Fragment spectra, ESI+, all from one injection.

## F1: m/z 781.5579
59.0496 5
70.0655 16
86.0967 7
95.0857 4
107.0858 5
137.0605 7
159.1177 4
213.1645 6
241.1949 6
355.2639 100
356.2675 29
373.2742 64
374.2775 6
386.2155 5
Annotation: Fragments with one fitting formula: 86.0967 C5H12N+, 70.0655 C4H8N+. Commonly read as 70.0655 (proline immonium), though other structures fit. No formula scored well. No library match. It comes off at 3.7 min.

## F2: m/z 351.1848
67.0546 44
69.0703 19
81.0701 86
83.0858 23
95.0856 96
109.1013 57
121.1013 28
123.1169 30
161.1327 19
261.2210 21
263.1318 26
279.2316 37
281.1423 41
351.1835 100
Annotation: Fragments with one fitting formula: 161.1327 C12H17+, 123.1169 C9H15+, 121.1013 C9H13+, 109.1013 C8H13+, 95.0856 C7H11+, 83.0858 C6H11+, 81.0701 C6H9+, 69.0703 C5H9+, 67.0546 C5H7+. Tentative formulas, best first: C17H27N4O2S+ (94% of fragment height). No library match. It comes off at 4.6 min.

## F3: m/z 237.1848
67.0547 30 C5H7+
69.0702 13 C5H9+
81.0701 82 C6H9+
95.0856 91 C7H11+
109.1012 45 C8H13+
145.0173 13
163.0280 12
163.1059 24
167.0906 16
176.0957 44
185.1013 100
194.1068 11
201.1635 12 C15H21+ (2 H2O lost)
237.1848 21 C15H25O2+ (precursor)
Annotation: The ion is C15H25O2+. It comes off at 4.6 min.

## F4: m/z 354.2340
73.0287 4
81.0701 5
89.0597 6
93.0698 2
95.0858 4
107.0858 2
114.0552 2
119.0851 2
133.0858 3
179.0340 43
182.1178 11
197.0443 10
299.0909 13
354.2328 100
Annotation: Fragments with one fitting formula: 114.0552 C5H8NO2+, 107.0858 C8H11+, 95.0858 C7H11+, 93.0698 C7H9+, 89.0597 C4H9O2+, 81.0701 C6H9+, 73.0287 C3H5O2+. No formula scored well. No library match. It comes off at 4.1 min.

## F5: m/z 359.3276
67.0550 18 C5H7+
81.0701 46 C6H9+
93.0698 17 C7H9+
95.0855 48 C7H11+
105.0335 42 C7H5O+
109.1013 33 C8H13+
119.0864 18 C9H11+
121.1015 23 C9H13+
135.1174 22 C10H15+
163.0755 100
261.2228 23
279.2302 40
296.2583 21 C18H34NO2+ (C2H9NO lost)
314.2705 20 C18H36NO3+ (C2H7N lost)
Annotation: C20H43N2O3+; most likely C20H42N2O3 as [M+H]+. No structure assigned. A better scan would help confirm this. It comes off at 4.2 min.
Structure candidates for C20H42N2O3 [M+H]+, most likely first: NCCCCNC(=O)CCCCCCCCC(O)CCCCCCO (in silico) (7%); NCCCCNC(=O)CCCCCCCC(O)CCCCCCCO (in silico) (6%); other (87%)

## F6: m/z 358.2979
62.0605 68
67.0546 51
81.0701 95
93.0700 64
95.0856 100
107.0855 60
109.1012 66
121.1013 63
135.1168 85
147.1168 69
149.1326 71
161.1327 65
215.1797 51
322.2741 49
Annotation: Fragments with one fitting formula: 149.1326 C11H17+, 147.1168 C11H15+, 135.1168 C10H15+, 121.1013 C9H13+, 109.1012 C8H13+, 107.0855 C8H11+, 95.0856 C7H11+, 93.0700 C7H9+, 81.0701 C6H9+, 67.0546 C5H7+, 62.0605 C2H8NO+. No formula scored well. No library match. It comes off at 4.2 min.

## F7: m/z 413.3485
70.0657 20 C4H8N+
81.0701 18 C6H9+
84.0809 23 C5H10N+
95.0857 24 C7H11+
107.0858 12 C8H11+
109.1011 18 C8H13+
112.0869 14 C5H10N3+
116.0706 17 C5H10NO2+
121.1012 13 C9H13+
135.1165 11 C10H15+
147.1159 11 C11H15+
158.0924 39 C6H12N3O2+
175.1197 22 C6H15N4O2+
413.3500 100 C22H45N4O3+ (precursor)
Annotation: [M+H]+ of C22H44N4O3; probably C16:0 N-Acyl Arginine, CCCCCCCCCCCCCCCC(=O)NC(CCCN=C(N)N)C(=O)O or a near isomer. A better scan would help confirm this. It comes off at 5.1 min.
Structure candidates for C22H44N4O3 [M+H]+, most likely first: C16:0 N-Acyl Arginine, CCCCCCCCCCCCCCCC(=O)NC(CCCN=C(N)N)C(=O)O (74%); other (26%)

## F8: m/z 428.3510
81.0700 10 C6H9+
86.0601 6 C4H8NO+
95.0855 13 C7H11+
107.0856 10 C8H11+
109.1014 8 C8H13+
119.0857 8 C9H11+
121.1012 9 C9H13+
133.1013 8 C10H13+
140.0679 16
147.1170 9 C11H15+
149.1326 7 C11H17+
161.1328 10 C12H17+
175.1481 8 C13H19+
428.3531 100 C28H46NO2+ (precursor)
Annotation: The ion is C28H46NO2+. It comes off at 4.0 min.

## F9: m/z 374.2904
70.0655 34 C4H8N+
81.0702 42 C6H9+
95.0857 39 C7H11+
97.0649 31 C6H9O+
109.0649 31 C7H9O+
121.1012 29 C9H13+
123.0805 32 C8H11O+
147.1170 31 C11H15+
159.1171 42 C12H15+
275.2006 89 C18H27O2+ (C2H13NO3 lost)
293.2108 100 C18H29O3+ (C2H11NO2 lost)
310.2737 36 C19H36NO2+ (CH2O2 + H2O lost)
355.2637 91
356.2658 34
Annotation: Tentative composition C20H40NO5+. It comes off at 4.1 min.

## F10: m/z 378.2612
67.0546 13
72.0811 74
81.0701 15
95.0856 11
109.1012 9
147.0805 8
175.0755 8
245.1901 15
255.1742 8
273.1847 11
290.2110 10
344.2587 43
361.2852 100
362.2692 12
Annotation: Fragments with one fitting formula: 109.1012 C8H13+, 95.0856 C7H11+, 81.0701 C6H9+, 72.0811 C4H10N+, 67.0546 C5H7+. No formula scored well. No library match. It comes off at 4.0 min.

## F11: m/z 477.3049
67.0547 21 C5H7+
71.0859 17 C5H11+
81.0701 31 C6H9+
85.1013 11 C6H13+
95.0857 35 C7H11+
99.0805 17 C6H11O+
107.0855 11 C8H11+
109.1013 20 C8H13+
113.0961 18 C7H13O+
133.1010 14 C10H13+
135.1168 11 C10H15+
147.1170 14 C11H15+
279.2317 100 C18H31O2+
280.2351 20
Annotation: Tentative composition C24H45O9+. Likely class: Fatty Acyls. It comes off at 4.2 min.

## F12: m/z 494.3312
67.0546 15 C5H7+
81.0701 31 C6H9+
84.0812 19
95.0856 30 C7H11+
97.1013 12 C7H13+
99.0804 13 C6H11O+
109.1013 26 C8H13+
123.1167 14 C9H15+
220.0278 15
248.0220 26
261.2220 12 C18H29O+
279.2317 100
280.2342 17
297.2415 27 C18H33O3+
Annotation: C24H48NO9+; most likely C24H44O9 as [M+NH4]+. No structure assigned. It comes off at 4.2 min.

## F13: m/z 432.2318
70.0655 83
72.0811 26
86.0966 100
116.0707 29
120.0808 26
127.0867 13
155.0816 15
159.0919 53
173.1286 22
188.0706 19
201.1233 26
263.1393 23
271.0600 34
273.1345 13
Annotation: Fragments with one fitting formula: 159.0919 C10H11N2+, 116.0707 C5H10NO2+, 86.0966 C5H12N+, 72.0811 C4H10N+, 70.0655 C4H8N+. Commonly read as 159.0919 (tryptophan immonium), 86.0966 (leucine or isoleucine immonium), 70.0655 (proline immonium), though other structures fit. Tentative formulas, best first: C23H34N3O3S+ (94% of fragment height). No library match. It comes off at 2.6 min.

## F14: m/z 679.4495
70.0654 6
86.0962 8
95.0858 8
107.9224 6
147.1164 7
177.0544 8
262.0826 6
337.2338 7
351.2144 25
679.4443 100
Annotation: Fragments with one fitting formula: 147.1164 C11H15+, 95.0858 C7H11+, 86.0962 C5H12N+, 70.0654 C4H8N+. Commonly read as 86.0962 (leucine or isoleucine immonium), 70.0654 (proline immonium), though other structures fit. No formula scored well. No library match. It comes off at 4.9 min.

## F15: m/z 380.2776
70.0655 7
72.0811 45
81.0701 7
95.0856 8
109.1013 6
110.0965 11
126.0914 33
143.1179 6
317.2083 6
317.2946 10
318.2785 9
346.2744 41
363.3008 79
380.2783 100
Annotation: Fragments with one fitting formula: 110.0965 C7H12N+, 109.1013 C8H13+, 95.0856 C7H11+, 81.0701 C6H9+, 72.0811 C4H10N+, 70.0655 C4H8N+. No formula scored well. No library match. It comes off at 4.3 min.

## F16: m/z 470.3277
81.0702 15 C6H9+
84.0809 15 C5H10N+
95.0856 18 C7H11+
98.9843 27
107.0857 12 C8H11+
109.1015 16 C8H13+
121.1015 12 C9H13+
140.0683 100
147.1173 13 C11H15+
159.1172 18 C12H15+
173.0213 11
173.1321 12 C13H17+
187.1485 13 C14H19+
470.3280 19 C29H44NO4+ (precursor)
Annotation: The ion is C29H44NO4+. A better scan would help confirm this. It comes off at 3.8 min.

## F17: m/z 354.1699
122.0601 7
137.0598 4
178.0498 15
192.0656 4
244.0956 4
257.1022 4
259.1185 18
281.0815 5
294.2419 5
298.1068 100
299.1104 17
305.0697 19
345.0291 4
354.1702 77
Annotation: Losses from the precursor: C4H8 to 298.1068. Tentative formulas, best first: C21H24NO4+ (66% of fragment height). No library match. It comes off at 3.6 min.

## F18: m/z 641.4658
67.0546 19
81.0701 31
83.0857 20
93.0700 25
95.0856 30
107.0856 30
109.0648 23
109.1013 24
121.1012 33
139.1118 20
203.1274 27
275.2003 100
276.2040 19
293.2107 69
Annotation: Fragments with one fitting formula: 121.1012 C9H13+, 109.1013 C8H13+, 107.0856 C8H11+, 95.0856 C7H11+, 93.0700 C7H9+, 83.0857 C6H11+, 81.0701 C6H9+, 67.0546 C5H7+. No formula scored well. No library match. It comes off at 5.1 min.

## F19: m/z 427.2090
70.0655 25 C4H8N+
72.0811 15 C4H10N+
84.0810 12 C5H10N+
86.0966 26 C5H12N+
116.0708 8 C5H10NO2+
120.0809 76
134.0965 13 C9H12N+
144.0807 9 C10H10N+
162.0916 100 C10H12NO+
163.0951 10
265.1544 20 C14H21N2O3+
307.1649 41 C16H23N2O4+
308.1676 10
343.1654 9 C19H23N2O4+ (CH8O4 lost)
Annotation: Tentative composition C20H31N2O8+. It comes off at 2.6 min.

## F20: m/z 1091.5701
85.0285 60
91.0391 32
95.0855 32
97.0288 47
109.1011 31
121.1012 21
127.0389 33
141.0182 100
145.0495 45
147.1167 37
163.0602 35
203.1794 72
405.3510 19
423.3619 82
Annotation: Fragments with one fitting formula: 147.1167 C11H15+, 121.1012 C9H13+, 109.1011 C8H13+, 97.0288 C5H5O2+, 95.0855 C7H11+, 91.0391 C3H7O3+, 85.0285 C4H5O2+. No formula scored well. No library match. It comes off at 3.5 min.

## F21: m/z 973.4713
57.9425 2
70.0655 5
81.0979 2
86.0967 3
136.0758 2
319.7958 2
335.2360 9 C24H31O+
353.2484 38 C24H33O2+
354.2520 11
371.2586 100 C24H35O3+
372.2614 18
389.2661 3
458.7731 2
625.7932 2
Annotation: Tentative composition C48H77O16S2+. Another ion of the same compound would help confirm this. It comes off at 3.6 min.

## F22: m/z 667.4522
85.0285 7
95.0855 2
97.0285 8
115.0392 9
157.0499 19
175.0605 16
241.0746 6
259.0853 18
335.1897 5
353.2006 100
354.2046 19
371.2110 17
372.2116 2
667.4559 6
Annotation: Fragments with one fitting formula: 115.0392 C5H7O3+, 85.0285 C4H5O2+. No formula scored well. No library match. It comes off at 4.9 min.

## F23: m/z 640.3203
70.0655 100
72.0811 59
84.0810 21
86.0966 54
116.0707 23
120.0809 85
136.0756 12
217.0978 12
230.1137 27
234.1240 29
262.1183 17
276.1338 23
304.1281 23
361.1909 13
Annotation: Fragments with one fitting formula: 116.0707 C5H10NO2+, 86.0966 C5H12N+, 84.0810 C5H10N+, 72.0811 C4H10N+, 70.0655 C4H8N+. Commonly read as 86.0966 (leucine or isoleucine immonium), 84.0810 (lysine or pipecolate immonium), 70.0655 (proline immonium), though other structures fit. No formula scored well. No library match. It comes off at 2.6 min.

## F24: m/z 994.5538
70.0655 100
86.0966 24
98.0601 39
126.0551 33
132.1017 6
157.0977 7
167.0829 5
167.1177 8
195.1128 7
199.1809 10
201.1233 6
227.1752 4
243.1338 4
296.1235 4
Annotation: Fragments with one fitting formula: 86.0966 C5H12N+, 70.0655 C4H8N+. Commonly read as 86.0966 (leucine or isoleucine immonium), 70.0655 (proline immonium), though other structures fit. No formula scored well. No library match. It comes off at 2.7 min.

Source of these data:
Sample origin: Mus musculus
MS platform: Q Exactive
Study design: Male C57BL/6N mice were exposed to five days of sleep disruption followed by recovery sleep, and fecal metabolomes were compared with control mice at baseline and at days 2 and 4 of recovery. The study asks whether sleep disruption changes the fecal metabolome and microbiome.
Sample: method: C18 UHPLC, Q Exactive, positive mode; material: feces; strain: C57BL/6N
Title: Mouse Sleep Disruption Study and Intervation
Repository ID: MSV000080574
